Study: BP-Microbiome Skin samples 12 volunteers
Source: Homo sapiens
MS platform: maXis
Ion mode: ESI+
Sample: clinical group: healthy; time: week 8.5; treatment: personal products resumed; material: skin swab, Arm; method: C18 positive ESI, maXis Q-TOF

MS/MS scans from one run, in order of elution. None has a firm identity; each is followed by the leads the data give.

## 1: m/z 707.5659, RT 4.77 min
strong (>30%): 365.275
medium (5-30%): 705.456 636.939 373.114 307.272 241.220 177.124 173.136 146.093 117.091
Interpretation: The ion is C38H76N4NaO6+. A better scan would help confirm this.

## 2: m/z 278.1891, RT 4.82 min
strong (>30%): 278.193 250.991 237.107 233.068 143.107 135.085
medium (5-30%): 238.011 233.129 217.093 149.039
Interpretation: Best ion formula, uncertain: C20H24N+. A better scan would help confirm this. Much of the strong signal is not assigned to this ion.

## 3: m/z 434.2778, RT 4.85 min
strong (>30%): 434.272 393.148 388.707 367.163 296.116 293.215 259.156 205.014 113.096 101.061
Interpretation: Fragments with one fitting formula: 101.061 C5H9O2+.

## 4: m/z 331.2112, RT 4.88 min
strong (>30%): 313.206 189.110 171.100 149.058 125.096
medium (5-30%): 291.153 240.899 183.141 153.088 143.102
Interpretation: Fragments: 171.100 C9H15O3+, 125.096 C8H13O+. Best ion formula, uncertain: C17H31O6+. Much of the strong signal is not assigned to this ion.

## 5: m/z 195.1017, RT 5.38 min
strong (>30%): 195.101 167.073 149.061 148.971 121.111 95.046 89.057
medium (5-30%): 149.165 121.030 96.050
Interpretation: Ion C11H15O3+, likely [M+H]+ of C11H14O3; structure open. Much of the strong signal is not assigned to this ion.

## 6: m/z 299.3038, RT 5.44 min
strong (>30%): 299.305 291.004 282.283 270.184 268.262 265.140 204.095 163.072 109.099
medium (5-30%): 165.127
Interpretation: Neutral losses: CH5N to 268.262. The ion is C18H39N2O+. A better scan would help confirm this. Much of the strong signal is not assigned to this ion.

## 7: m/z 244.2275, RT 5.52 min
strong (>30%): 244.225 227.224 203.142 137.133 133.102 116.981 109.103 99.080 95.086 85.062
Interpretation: Assigned ions: 99.080 C6H11O+, 95.086 C7H11+. Best ion formula, uncertain: C14H30NO2+.

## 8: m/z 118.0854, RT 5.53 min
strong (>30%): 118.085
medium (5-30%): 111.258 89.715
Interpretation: Best ion formula, uncertain: C5H12NO2+. A better scan would help confirm this.

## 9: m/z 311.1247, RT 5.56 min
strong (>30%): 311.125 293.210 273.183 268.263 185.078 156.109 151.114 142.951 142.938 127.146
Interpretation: Best ion formula, uncertain: C14H19N2O6+. This spectrum alone may not be enough to confirm it. Much of the strong signal is not assigned to this ion.

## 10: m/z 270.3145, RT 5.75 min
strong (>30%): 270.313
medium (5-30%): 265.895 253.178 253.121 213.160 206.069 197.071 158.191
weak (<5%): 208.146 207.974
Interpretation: Best ion formula, uncertain: C18H40N+. A better scan would help confirm this.

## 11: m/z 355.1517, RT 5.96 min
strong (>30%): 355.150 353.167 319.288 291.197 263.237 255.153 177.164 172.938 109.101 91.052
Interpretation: Fragments with one fitting formula: 109.101 C8H13+.

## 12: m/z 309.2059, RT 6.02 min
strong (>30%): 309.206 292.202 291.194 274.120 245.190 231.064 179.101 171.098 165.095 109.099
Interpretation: Neutral losses: H2O to 291.194, CH2O2 + H2O to 245.190. Assigned ions: 291.194 C18H27O3+, 245.190 C17H25O+. Best ion formula, uncertain: C18H29O4+. Much of the strong signal is not assigned to this ion.

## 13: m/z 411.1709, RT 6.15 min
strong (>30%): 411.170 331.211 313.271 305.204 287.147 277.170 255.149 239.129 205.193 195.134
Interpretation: Neutral losses: SO3 to 331.211.

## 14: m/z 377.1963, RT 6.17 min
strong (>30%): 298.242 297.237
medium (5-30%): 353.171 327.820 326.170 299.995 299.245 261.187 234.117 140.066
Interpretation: Neutral losses: SO3 to 297.237. The ion is C16H34NaO6S+. This ion alone may not settle the call. Much of the strong signal is not assigned to this ion.

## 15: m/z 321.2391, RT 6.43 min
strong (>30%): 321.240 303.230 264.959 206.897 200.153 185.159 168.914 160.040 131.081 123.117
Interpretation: Neutral losses: H2O to 303.230. Best ion formula, uncertain: C18H34NaO3+. This ion alone may not settle the call. Much of the strong signal is not assigned to this ion.

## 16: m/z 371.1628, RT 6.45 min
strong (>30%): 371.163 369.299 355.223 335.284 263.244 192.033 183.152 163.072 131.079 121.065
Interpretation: Best ion formula, uncertain: C25H23O3+. May be an in-source fragment. Much of the strong signal is not assigned to this ion.

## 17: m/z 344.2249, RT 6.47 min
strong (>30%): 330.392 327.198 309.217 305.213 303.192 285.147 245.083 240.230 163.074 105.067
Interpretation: Neutral losses: NH3 to 327.198. Best ion formula, uncertain: C14H34NO8+. This spectrum alone may not be enough to confirm it.

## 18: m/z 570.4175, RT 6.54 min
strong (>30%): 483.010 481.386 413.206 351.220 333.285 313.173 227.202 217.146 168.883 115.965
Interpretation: Best ion formula, uncertain: C28H60NO10+. A better scan would help confirm this.

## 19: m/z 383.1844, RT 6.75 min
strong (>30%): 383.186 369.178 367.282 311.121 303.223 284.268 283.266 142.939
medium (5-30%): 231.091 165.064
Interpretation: Best ion formula, uncertain: C21H28NaO5+. A better scan would help confirm this. Much of the strong signal is not assigned to this ion.

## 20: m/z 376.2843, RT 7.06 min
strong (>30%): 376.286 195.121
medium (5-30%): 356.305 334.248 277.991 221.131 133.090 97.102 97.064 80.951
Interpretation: Best ion formula, uncertain: C23H38NO3+. A better scan would help confirm this. Much of the strong signal is not assigned to this ion.

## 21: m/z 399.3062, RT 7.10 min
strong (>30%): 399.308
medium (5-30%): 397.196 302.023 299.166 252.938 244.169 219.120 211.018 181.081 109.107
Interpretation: Best ion formula, uncertain: C21H44NaO5+. This ion alone may not settle the call.

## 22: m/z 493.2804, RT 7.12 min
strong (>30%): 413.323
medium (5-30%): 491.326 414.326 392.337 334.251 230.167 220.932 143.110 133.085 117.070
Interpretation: Neutral losses: SO3 to 413.323. Ion C22H46NaO8S+, likely [M+Na]+ of C22H46O8S; structure open. A better scan would help confirm this.
Structure candidates for C22H46O8S [M+Na]+, most likely first: 36% CCCCCCCCCCCCCCOCCOCCOCCOCCOS(=O)(=O)O; 64% none of these

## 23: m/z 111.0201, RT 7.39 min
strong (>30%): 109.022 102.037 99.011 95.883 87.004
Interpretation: Best ion formula, uncertain: C2H8O3P+. A better scan would help confirm this. Much of the strong signal is not assigned to this ion.

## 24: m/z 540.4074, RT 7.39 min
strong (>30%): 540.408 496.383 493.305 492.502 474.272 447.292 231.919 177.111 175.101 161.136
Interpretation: No confident match or formula.

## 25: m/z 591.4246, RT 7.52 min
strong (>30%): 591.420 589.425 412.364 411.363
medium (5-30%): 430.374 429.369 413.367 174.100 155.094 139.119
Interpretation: Neutral losses: C6H10O5 to 429.369, C6H12O6 to 411.363. Best ion formula, uncertain: C35H59O7+. A better scan would help confirm this.
Structure candidates for C35H58O7 [M+H]+, most likely first: 11% CCC(CCC(C)C1CCC2C3C(=O)C=C4CC(OC5OC(CO)C(O)C(O)C5O)CCC4(C)C3CCC12C)C(C)C; 89% none of these

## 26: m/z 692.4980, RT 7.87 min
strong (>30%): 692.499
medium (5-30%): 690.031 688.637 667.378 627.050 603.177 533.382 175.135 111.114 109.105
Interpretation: Best ion formula, uncertain: C34H71NNaO11+. This ion alone may not settle the call.

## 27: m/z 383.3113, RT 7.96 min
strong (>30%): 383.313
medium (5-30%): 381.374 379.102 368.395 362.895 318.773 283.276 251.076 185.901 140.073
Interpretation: Best ion formula, uncertain: C21H44NaO4+. This ion alone may not settle the call.

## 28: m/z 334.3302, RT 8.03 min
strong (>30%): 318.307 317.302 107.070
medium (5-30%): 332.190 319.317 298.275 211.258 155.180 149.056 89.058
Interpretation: Neutral losses: NH3 to 317.302. Best ion formula, uncertain: C19H44NO3+. A better scan would help confirm this.

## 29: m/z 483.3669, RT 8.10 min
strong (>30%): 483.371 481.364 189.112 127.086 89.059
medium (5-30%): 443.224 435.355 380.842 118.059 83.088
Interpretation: Fragments with one fitting formula: 89.059 C4H9O2+. Possible markers: 89.059 (polyethylene glycol unit).

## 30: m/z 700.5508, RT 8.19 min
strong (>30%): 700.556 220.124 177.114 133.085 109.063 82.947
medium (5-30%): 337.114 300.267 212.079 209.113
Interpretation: Best ion formula, uncertain: C36H78NO11+. A better scan would help confirm this.

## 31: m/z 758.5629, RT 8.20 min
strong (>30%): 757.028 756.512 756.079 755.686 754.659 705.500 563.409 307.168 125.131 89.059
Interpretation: Best ion formula, uncertain: C38H80NO13+. This spectrum alone may not be enough to confirm it. Much of the strong signal is not assigned to this ion.

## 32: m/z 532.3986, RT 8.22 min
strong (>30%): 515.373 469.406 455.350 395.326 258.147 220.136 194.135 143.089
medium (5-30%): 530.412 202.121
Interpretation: Neutral losses: NH3 to 515.373. Fragments: 515.373 C32H51O5+, 455.350 C30H47O3+, 202.121 C13H16NO+. Best ion formula, uncertain: C32H54NO5+. Much of the strong signal is not assigned to this ion.

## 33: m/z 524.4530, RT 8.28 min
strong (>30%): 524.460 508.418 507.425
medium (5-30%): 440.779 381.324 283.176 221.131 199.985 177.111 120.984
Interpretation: Neutral losses: NH3 to 507.425. The ion is C28H62NO7+. A better scan would help confirm this.

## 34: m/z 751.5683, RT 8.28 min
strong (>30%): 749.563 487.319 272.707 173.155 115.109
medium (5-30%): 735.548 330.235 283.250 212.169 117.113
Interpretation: Fragments with one fitting formula: 173.155 C10H21O2+, 117.113 C4H13N4+.
